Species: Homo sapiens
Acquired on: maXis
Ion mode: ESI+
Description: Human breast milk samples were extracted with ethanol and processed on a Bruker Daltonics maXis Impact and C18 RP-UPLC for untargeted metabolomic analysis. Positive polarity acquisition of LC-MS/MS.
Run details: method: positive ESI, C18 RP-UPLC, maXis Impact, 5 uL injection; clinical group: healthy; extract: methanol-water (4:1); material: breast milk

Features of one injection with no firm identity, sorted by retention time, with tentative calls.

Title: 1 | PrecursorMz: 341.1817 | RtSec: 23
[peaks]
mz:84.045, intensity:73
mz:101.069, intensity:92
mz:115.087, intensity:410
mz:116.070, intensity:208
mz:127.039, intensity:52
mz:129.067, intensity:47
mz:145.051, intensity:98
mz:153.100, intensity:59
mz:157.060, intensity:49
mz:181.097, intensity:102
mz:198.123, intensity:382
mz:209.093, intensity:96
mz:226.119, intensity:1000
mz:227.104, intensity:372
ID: Likely Pro-Gln-Pro, NC(=O)CCC(NC(=O)C1CCCN1)C(=O)N1CCCC1C(=O)O or a close isomer (C15H24N4O5, [M+H]+). Likely class: Polypeptides. Confidence 0.75.
Chance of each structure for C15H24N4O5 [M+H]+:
- Pro-Gln-Pro, NC(=O)CCC(NC(=O)C1CCCN1)C(=O)N1CCCC1C(=O)O, p=0.75
- other, p=0.25
Assigned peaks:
- 227.104: C10H15N2O4+
- 209.093: C10H13N2O3+
- 198.123: C9H16N3O2+
- 181.097: C9H13N2O2+
- 157.060: C6H9N2O3+
- 145.051: C7H5N4+
- 129.067: C5H9N2O2+
- 127.039: C6H7O3+
- 116.070: C5H10NO2+
- 115.087: C5H11N2O+
- 84.045: C4H6NO+

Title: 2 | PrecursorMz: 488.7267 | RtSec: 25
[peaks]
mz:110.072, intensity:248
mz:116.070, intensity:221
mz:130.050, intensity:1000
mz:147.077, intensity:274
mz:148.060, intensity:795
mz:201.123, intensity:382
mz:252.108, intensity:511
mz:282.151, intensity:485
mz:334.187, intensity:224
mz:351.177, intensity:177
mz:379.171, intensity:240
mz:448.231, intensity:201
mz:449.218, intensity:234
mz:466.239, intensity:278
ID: Fragments with one fitting formula: 147.077 C5H11N2O3+, 130.050 C5H8NO3+, 116.070 C5H10NO2+.

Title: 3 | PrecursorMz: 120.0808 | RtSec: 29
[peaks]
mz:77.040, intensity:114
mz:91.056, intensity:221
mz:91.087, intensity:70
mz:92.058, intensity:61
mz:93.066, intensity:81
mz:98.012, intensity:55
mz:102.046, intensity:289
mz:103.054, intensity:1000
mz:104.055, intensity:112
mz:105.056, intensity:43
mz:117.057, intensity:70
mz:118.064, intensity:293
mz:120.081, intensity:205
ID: The ion is C8H10N+. A better scan would help confirm this. Confidence 0.98.
Assigned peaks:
- 120.081: precursor
- 103.054: C8H7+ loss of NH3
- 102.046: C8H6+•
- 77.040: C6H5+ loss of C2H5N

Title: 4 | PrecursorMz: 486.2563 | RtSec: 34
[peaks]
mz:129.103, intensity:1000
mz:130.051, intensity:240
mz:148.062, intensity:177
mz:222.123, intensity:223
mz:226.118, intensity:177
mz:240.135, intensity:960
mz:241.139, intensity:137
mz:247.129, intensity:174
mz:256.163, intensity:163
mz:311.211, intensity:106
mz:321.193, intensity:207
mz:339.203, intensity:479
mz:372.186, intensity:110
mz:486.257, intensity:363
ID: Ion C21H36N5O8+, likely [M+H]+ of C21H35N5O8; structure open. Confidence 0.90.
Chance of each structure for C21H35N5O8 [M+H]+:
- CC(C)C(NC(=O)C(CCCCN)NC(=O)C1CCC(=O)N1)C(=O)NC(CCC(=O)O)C(=O)O (in silico), p=0.17
- other, p=0.83
Assigned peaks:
- 486.257: precursor
- 372.186: C15H26N5O6+
- 321.193: C16H25N4O3+
- 256.163: C7H22N5O5+
- 247.129: C10H19N2O5+
- 240.135: C11H18N3O3+
- 222.123: C11H16N3O2+
- 148.062: C6H6N5+
- 130.051: C5H8NO3+
- 129.103: C6H13N2O+

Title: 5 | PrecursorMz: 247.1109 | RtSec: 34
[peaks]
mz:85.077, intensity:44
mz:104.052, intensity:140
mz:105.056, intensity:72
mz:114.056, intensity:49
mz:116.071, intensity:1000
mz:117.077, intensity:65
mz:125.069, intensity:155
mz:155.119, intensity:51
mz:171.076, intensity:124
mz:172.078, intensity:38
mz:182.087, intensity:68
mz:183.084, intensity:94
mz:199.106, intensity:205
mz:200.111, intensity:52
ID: Likely Methionylproline, CSCCC(N)C(=O)N1CCCC1C(=O)O or a close isomer (C10H18N2O3S, [M+H]+). Likely class: Carboxylic acids and derivatives. Confidence 0.72.
Chance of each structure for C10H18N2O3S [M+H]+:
- Methionylproline, CSCCC(N)C(=O)N1CCCC1C(=O)O, p=0.72
- other, p=0.28
Assigned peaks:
- 171.076: C7H11N2O3+ loss of C3H8S
- 116.071: C5H10NO2+
- 114.056: C5H8NO2+
- 85.077: C4H9N2+

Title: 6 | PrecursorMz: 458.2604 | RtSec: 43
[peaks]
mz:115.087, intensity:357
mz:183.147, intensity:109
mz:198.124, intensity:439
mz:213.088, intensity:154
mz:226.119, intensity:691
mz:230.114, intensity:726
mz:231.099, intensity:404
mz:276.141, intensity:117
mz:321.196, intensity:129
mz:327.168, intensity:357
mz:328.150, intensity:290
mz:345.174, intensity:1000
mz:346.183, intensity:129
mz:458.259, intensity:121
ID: Ion C20H36N5O7+, likely [M+H]+ of C20H35N5O7; structure open. Likely class: Polypeptides. Confidence 0.95.
Chance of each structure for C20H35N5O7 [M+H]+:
- CCC(C)C(N)C(=O)N1CCCC1C(=O)NC(CCC(N)=O)C(=O)NC(C(=O)O)C(C)O (in silico), p=0.08
- CC(C)CC(N)C(=O)N1CCCC1C(=O)NC(CCC(N)=O)C(=O)NC(C(=O)O)C(C)O (in silico), p=0.04
- other, p=0.88
Assigned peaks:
- 458.259: precursor
- 346.183: C14H26N4O6+•
- 328.150: C14H22N3O6+
- 321.196: C19H23N5+•
- 231.099: C9H15N2O5+
- 230.114: C9H16N3O4+
- 213.088: C9H13N2O4+
- 198.124: C9H16N3O2+
- 115.087: C5H11N2O+

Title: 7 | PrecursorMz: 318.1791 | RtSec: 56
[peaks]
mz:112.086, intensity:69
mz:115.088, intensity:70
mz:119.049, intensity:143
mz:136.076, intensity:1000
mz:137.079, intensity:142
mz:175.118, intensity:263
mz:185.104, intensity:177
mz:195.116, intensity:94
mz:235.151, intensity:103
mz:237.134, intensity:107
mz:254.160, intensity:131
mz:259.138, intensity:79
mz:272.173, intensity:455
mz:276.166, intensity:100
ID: Fragments with one fitting formula: 136.076 C8H10NO+, 112.086 C5H10N3+. Possible markers: 136.076 (tyrosine immonium).

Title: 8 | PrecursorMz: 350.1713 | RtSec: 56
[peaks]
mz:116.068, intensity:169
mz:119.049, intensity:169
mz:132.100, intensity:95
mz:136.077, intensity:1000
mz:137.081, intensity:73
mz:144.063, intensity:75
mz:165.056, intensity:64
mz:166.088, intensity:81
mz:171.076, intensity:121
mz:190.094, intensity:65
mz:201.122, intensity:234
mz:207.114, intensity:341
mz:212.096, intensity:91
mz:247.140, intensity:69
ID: Ion C17H24N3O5+, likely [M+H]+ of C17H23N3O5; structure open. Confidence 0.76.
Chance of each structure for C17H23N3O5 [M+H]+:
- Tyr-Ala-Pro, CC(NC(=O)C(N)Cc1ccc(O)cc1)C(=O)N1CCCC1C(=O)O, p=0.19
- Ala-Tyr-Pro, CC(N)C(=O)NC(Cc1ccc(O)cc1)C(=O)N1CCCC1C(=O)O, p=0.10
- other, p=0.71
Assigned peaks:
- 207.114: C11H15N2O2+
- 171.076: C7H11N2O3+
- 136.077: C8H10NO+
- 119.049: C8H7O+

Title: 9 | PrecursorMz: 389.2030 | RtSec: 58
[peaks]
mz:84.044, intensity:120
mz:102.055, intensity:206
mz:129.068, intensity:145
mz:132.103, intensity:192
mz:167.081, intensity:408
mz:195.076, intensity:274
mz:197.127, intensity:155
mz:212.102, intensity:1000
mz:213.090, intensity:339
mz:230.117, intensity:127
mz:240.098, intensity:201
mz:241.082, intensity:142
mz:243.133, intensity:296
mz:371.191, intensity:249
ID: The ion is C16H29N4O7+. Confidence 1.00.
Assigned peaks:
- 371.191: C16H27N4O6+ loss of H2O
- 243.133: C11H19N2O4+
- 241.082: C10H13N2O5+
- 240.098: C10H14N3O4+
- 230.117: C14H16NO2+
- 213.090: C14H13O2+
- 195.076: C9H11N2O3+
- 167.081: C8H11N2O2+
- 102.055: C4H8NO2+
- 84.044: C4H6NO+

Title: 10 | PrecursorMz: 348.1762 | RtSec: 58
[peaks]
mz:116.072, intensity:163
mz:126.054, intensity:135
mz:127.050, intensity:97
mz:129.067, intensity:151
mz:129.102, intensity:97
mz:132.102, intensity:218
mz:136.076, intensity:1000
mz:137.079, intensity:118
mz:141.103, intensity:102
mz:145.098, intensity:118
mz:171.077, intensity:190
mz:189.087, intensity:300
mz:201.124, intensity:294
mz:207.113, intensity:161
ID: Ion C14H26N3O7+, likely [M+H]+ of C14H25N3O7; structure open. A better scan would help confirm this. Confidence 0.91.
Assigned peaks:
- 207.113: C11H15N2O2+
- 201.124: C9H17N2O3+
- 189.087: C7H13N2O4+
- 171.077: C7H11N2O3+
- 141.103: C7H13N2O+
- 136.076: C8H10NO+
- 132.102: C6H14NO2+
- 129.102: C6H13N2O+
- 129.067: C5H9N2O2+
- 127.050: C5H7N2O2+

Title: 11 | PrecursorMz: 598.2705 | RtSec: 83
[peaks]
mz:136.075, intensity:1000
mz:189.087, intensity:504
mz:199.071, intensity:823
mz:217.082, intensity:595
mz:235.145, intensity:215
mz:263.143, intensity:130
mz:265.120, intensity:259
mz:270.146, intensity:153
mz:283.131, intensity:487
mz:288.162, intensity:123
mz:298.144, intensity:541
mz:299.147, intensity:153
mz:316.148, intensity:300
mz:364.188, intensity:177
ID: Not annotated.

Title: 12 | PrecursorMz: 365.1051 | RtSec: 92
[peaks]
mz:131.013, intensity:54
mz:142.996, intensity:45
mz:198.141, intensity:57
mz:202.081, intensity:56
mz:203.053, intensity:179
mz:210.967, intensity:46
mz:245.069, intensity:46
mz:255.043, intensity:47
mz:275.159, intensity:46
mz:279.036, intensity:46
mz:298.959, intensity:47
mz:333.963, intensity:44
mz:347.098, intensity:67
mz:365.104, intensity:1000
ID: Ion formula probably C12H22NaO11+.

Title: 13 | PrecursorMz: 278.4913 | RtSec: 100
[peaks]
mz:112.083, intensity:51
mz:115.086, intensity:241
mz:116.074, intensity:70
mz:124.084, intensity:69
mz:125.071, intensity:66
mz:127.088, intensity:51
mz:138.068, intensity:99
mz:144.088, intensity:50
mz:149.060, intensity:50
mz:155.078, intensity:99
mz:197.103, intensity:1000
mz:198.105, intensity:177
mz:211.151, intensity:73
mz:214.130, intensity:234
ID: Unknown.

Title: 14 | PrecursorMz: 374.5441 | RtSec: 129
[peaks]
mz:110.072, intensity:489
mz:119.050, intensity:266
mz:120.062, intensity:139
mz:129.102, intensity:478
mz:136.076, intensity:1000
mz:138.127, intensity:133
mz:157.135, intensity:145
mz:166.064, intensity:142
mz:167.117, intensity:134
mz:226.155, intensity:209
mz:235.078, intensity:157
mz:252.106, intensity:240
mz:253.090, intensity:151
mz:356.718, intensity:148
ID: Fragments with one fitting formula: 138.127 C9H16N+, 136.076 C8H10NO+, 129.102 C6H13N2O+. Possible markers: 136.076 (tyrosine immonium).

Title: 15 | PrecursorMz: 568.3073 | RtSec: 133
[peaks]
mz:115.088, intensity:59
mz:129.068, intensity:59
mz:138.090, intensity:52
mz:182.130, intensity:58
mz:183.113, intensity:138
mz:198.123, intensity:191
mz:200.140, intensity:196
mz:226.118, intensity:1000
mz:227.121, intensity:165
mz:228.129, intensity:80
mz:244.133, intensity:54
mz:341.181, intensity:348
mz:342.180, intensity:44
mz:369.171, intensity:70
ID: Ion formula probably C25H42N7O8+. Another ion of the same compound would help confirm this. Confidence 0.84.
Assigned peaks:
- 342.180: C19H24N3O3+
- 341.181: C15H25N4O5+
- 244.133: C15H18NO2+
- 200.140: C9H18N3O2+
- 198.123: C9H16N3O2+
- 183.113: C9H15N2O2+

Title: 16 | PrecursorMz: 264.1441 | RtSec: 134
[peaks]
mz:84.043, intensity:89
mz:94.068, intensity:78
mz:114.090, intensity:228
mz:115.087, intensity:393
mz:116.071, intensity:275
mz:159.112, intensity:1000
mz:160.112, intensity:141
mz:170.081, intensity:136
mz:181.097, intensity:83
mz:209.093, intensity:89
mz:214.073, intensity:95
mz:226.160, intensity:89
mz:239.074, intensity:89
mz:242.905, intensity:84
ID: Fragments with one fitting formula: 116.071 C5H10NO2+, 115.087 C5H11N2O+.

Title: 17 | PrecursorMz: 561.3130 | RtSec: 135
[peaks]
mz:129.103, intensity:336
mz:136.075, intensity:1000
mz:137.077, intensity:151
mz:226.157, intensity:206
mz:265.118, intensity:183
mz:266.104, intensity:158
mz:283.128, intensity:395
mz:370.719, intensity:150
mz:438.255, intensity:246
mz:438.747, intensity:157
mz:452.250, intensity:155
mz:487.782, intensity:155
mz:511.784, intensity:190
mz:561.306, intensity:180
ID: Fragments with one fitting formula: 129.103 C6H13N2O+.

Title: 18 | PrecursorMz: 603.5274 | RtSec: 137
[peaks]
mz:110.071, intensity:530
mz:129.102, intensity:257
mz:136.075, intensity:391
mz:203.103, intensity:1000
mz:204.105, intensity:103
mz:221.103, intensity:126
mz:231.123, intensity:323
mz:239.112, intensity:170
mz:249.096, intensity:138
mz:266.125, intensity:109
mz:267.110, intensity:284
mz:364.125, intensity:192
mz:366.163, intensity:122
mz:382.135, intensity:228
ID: No confident match or formula.

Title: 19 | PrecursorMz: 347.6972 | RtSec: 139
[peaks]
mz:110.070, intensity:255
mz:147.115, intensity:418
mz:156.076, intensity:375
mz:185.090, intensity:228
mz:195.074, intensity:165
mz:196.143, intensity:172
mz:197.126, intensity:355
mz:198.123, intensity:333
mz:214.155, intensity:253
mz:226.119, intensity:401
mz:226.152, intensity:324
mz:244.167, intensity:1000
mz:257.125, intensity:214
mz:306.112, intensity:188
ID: No confident match or formula.

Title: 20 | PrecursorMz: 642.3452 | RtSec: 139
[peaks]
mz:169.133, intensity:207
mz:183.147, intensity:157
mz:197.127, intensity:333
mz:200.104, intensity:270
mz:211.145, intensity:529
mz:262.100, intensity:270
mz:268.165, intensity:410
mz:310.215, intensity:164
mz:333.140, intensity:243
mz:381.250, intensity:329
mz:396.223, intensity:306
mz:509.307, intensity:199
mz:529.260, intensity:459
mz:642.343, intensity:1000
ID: No confident match or formula.

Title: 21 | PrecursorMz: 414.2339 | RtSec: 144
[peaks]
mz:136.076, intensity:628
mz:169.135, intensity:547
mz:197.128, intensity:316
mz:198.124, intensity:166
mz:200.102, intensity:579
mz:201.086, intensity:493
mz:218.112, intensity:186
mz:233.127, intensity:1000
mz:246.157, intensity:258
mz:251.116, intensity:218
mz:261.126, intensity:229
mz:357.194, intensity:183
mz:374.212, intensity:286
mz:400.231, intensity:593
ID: Fragments with one fitting formula: 136.076 C8H10NO+. Possible markers: 136.076 (tyrosine immonium).

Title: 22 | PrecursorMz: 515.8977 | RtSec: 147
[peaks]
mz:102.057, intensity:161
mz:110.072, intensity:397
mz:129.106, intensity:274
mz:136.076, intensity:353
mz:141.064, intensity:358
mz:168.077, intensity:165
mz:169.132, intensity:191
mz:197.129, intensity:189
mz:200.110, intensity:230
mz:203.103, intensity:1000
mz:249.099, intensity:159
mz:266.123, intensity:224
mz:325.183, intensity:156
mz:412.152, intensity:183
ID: Fragments with one fitting formula: 168.077 C7H10N3O2+, 136.076 C8H10NO+. Possible markers: 136.076 (tyrosine immonium).

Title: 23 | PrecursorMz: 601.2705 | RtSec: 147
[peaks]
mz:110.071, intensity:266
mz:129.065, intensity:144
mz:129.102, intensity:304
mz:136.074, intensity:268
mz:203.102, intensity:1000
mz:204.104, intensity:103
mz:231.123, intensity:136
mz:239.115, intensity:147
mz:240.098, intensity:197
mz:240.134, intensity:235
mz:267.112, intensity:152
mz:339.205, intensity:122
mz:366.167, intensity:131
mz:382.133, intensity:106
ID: Fragments with one fitting formula: 129.102 C6H13N2O+, 110.071 C5H8N3+. Possible markers: 110.071 (histidine immonium).

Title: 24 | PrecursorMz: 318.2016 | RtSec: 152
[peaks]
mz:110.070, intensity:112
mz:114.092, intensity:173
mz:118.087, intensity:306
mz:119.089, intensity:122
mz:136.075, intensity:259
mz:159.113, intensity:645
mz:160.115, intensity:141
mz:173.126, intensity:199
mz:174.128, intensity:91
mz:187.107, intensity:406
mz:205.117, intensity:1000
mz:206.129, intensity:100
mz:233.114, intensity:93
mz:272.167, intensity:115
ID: Ion C14H28N3O5+, likely [M+H]+ of C14H27N3O5; structure open. A better scan would help confirm this. Confidence 0.72.
Chance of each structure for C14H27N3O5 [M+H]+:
- Leu-Ser-Val, CC(C)CC(N)C(=O)NC(CO)C(=O)NC(C(=O)O)C(C)C, p=0.10
- Ile-Ser-Val, CCC(C)C(N)C(=O)NC(CO)C(=O)NC(C(=O)O)C(C)C, p=0.09
- Ser-Leu-Val, CC(C)CC(NC(=O)C(N)CO)C(=O)NC(C(=O)O)C(C)C, p=0.04
- other, p=0.77
Assigned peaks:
- 233.114: C9H17N2O5+ loss of C5H11N
- 206.129: C11H16N3O+
- 187.107: C8H15N2O3+
- 159.113: C7H15N2O2+
- 136.075: C8H10NO+
- 118.087: C5H12NO2+
- 114.092: C6H12NO+

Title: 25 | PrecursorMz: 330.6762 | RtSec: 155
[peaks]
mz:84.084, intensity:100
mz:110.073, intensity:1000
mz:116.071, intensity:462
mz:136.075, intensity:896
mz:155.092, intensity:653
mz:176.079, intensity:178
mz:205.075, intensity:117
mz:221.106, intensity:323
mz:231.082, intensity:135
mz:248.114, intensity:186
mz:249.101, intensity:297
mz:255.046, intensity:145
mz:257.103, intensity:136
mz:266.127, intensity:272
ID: Fragments with one fitting formula: 116.071 C5H10NO2+.

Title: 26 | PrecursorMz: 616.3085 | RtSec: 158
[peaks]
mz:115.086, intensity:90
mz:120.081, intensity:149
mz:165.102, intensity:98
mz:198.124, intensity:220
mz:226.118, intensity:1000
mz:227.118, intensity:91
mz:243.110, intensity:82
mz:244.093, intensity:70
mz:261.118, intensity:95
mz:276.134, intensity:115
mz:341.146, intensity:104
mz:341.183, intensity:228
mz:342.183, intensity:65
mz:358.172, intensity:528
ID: Fragments with one fitting formula: 120.081 C8H10N+, 115.086 C5H11N2O+.

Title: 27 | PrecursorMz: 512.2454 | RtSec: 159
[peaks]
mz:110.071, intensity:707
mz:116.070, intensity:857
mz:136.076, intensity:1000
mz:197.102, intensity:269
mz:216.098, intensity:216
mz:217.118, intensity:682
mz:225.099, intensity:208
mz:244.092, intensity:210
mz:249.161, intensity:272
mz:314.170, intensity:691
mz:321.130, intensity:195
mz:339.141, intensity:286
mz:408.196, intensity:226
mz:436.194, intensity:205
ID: Fragments with one fitting formula: 136.076 C8H10NO+, 116.070 C5H10NO2+, 110.071 C5H8N3+. Possible markers: 136.076 (tyrosine immonium), 110.071 (histidine immonium).

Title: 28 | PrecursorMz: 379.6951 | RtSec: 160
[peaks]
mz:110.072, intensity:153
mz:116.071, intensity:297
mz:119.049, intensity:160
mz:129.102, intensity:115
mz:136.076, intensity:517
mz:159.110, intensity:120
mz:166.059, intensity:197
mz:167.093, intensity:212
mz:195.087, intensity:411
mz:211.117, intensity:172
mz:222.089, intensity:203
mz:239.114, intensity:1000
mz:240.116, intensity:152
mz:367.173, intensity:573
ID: Fragments with one fitting formula: 136.076 C8H10NO+, 116.071 C5H10NO2+. Possible markers: 136.076 (tyrosine immonium).

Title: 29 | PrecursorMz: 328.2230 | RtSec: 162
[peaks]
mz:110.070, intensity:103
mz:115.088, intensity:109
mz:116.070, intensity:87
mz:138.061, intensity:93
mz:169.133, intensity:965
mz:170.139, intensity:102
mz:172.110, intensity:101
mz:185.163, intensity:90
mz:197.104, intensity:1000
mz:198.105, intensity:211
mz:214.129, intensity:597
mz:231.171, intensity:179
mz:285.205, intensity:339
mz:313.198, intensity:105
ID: Ion formula probably C16H30N3O4+. A better scan would help confirm this.
